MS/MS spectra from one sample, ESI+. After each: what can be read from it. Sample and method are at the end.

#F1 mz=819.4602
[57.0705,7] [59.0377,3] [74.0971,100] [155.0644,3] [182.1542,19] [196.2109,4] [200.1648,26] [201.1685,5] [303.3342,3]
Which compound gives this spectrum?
By mass alone: 74.0971 C4H12N+, 57.0705 C4H9+. RT 10.8 min.

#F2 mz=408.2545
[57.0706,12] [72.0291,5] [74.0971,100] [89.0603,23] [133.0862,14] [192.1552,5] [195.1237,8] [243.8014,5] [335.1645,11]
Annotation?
By mass alone: 133.0862 C6H13O3+, 89.0603 C4H9O2+, 74.0971 C4H12N+. Commonly read as 89.0603 (polyethylene glycol unit), though other structures fit. RT 11.0 min.

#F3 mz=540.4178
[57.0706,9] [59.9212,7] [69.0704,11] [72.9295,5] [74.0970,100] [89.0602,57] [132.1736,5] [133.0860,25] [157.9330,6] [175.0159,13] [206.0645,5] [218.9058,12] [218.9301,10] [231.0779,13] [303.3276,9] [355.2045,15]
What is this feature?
By mass alone: 133.0860 C6H13O3+, 89.0602 C4H9O2+, 74.0970 C4H12N+, 69.0704 C5H9+. Commonly read as 133.0860 (polyethylene glycol unit), 89.0602 (polyethylene glycol unit), though other structures fit. RT 11.2 min.

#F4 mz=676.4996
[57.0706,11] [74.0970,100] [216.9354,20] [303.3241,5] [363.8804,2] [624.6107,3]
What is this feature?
Candidate ion formulas, none certain: C36H70NO10+ (score 0.18, explains 43%). By mass alone: 74.0970 C4H12N+. RT 10.0 min.

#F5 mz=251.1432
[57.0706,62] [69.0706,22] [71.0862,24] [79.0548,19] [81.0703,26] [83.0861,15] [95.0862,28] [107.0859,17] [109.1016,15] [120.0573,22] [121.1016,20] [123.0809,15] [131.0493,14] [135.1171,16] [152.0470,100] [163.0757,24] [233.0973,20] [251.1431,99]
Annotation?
By mass alone: 131.0493 C9H7O+, 107.0859 C8H11+, 95.0862 C7H11+, 83.0861 C6H11+, 81.0703 C6H9+, 79.0548 C6H7+, 71.0862 C5H11+. RT 10.1 min.

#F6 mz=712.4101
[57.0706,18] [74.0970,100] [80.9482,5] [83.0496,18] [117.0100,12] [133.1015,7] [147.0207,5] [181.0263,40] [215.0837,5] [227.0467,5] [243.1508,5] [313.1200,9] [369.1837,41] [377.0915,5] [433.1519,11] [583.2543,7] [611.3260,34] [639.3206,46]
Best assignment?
By mass alone: 133.1015 C10H13+, 83.0496 C5H7O+, 74.0970 C4H12N+. RT 10.6 min.

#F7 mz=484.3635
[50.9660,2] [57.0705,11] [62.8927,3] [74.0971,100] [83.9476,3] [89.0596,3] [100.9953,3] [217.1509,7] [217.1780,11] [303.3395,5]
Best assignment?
Candidate ion formulas, none certain: C27H50NO6+ (score 0.71, explains 51%). Under C27H50NO6+: main product ions: 74.0971 C4H12N+, 57.0705 C4H9+. RT 10.5 min.

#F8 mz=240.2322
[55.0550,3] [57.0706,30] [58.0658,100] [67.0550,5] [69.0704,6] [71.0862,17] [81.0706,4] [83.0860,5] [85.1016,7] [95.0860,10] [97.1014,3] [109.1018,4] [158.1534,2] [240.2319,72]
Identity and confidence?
Ion C15H30NO+, likely [M+H]+ of C15H29NO; structure open. Confidence 0.78. RT 10.3 min.
Peak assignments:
  m/z 57.0706 C4H9+
  m/z 58.0658 C3H8N+
  m/z 67.0550 C5H7+
  m/z 69.0704 C5H9+
  m/z 71.0862 C5H11+
  m/z 81.0706 C6H9+
  m/z 83.0860 C6H11+
  m/z 85.1016 C6H13+
  m/z 95.0860 C7H11+
  m/z 240.2319 precursor

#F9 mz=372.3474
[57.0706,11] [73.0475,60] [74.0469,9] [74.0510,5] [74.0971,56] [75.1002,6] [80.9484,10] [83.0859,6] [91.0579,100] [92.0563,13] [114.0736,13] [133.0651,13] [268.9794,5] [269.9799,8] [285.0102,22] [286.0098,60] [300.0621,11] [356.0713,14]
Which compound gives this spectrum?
Ion formula probably C22H46NO3+. Much of the strong signal is not assigned to this ion. RT 10.2 min.

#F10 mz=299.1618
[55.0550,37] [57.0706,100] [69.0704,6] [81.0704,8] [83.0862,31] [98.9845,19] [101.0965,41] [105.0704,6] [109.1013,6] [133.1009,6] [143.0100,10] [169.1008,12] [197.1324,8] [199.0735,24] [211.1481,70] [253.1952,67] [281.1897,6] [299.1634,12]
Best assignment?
[M+H]+ of C12H27O6P: Bis(2-butoxyethyl) hydrogen phosphate, CCCCOCCOP(=O)(O)OCCOCCCC. Likely class: Organic phosphoric acids and derivatives. A better scan would help confirm this. Confidence 0.90. RT 10.1 min.
Possible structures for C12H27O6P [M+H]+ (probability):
  0.90 Bis(2-butoxyethyl) hydrogen phosphate, CCCCOCCOP(=O)(O)OCCOCCCC
  0.10 other
Peak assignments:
  m/z 55.0550 C4H7+
  m/z 57.0706 C4H9+ (*CCCC)
  m/z 69.0704 C5H9+
  m/z 81.0704 C6H9+
  m/z 83.0862 C6H11+
  m/z 98.9845 H4O4P+
  m/z 101.0965 C6H13O+ (*CCOCCCC)
  m/z 105.0704 C8H9+
  m/z 109.1013 C8H13+
  m/z 133.1009 C10H13+
  m/z 143.0100 C2H8O5P+
  m/z 199.0735 C6H16O5P+ (*OP(=O)(O)OCCOCCCC)
  m/z 299.1634 precursor

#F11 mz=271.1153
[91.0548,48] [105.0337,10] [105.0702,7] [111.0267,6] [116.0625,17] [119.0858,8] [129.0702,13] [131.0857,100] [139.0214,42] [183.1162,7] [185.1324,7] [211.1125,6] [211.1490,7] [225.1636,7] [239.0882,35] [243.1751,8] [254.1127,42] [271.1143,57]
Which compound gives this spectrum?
Candidate ion formulas, none certain: C17H19OS+ (score 0.80, explains 73%). Under C17H19OS+: fragment formulas: 211.1490 C16H19+, 211.1125 C15H15O+, 185.1324 C14H17+, 139.0214 C7H7OS+, 131.0857 C10H11+, 129.0702 C10H9+, 119.0858 C9H11+, 111.0267 C6H7S+, 105.0702 C8H9+, 105.0337 C7H5O+, 91.0548 C7H7+. RT 9.4 min.

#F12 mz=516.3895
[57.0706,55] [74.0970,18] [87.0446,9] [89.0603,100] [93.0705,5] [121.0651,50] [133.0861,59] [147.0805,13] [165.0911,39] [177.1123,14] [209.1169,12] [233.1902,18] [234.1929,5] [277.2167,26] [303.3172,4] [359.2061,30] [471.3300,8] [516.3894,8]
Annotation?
Ion C28H54NO7+, likely [M+NH4]+ of C28H50O7; structure open. Confidence 0.89. RT 10.0 min.
Peak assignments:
  m/z 57.0706 C4H9+
  m/z 87.0446 C4H7O2+
  m/z 93.0705 C7H9+
  m/z 121.0651 C8H9O+
  m/z 147.0805 C10H11O+
  m/z 165.0911 C10H13O2+
  m/z 233.1902 C16H25O+
  m/z 277.2167 C18H29O2+
  m/z 516.3894 precursor

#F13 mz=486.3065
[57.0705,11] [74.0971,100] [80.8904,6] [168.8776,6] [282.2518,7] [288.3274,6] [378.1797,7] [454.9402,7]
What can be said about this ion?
Ion formula probably C25H44NO8+. Confidence 0.51. RT 9.6 min.
Peak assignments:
  m/z 57.0705 C4H9+
  m/z 74.0971 C4H12N+

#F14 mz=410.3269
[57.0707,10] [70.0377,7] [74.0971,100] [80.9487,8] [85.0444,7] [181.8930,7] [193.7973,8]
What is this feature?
The ion is C24H44NO4+. A better scan would help confirm this. Confidence 0.94. RT 9.5 min.
Peak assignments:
  m/z 57.0707 C4H9+
  m/z 74.0971 C4H12N+

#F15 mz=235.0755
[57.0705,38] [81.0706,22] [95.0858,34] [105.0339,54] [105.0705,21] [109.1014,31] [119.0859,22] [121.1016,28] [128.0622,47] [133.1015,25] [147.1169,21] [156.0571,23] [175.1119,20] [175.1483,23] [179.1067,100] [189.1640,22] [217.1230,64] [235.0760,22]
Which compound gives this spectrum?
By mass alone: 121.1016 C9H13+, 95.0858 C7H11+, 81.0706 C6H9+, 57.0705 C4H9+. RT 9.8 min.

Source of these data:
Source given for the study: environmental samples
MS platform: Q Exactive HF
Preparation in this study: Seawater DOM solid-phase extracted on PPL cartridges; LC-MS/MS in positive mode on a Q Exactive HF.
Extract: PPL solid-phase extraction
Method: LC-MS/MS positive mode, Q Exactive HF
Material: seawater dissolved organic matter
Setting: incubation experiment E2
Title: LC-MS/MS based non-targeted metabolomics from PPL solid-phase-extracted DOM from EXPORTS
Keywords: DOM, LC-MS/MS
Accession: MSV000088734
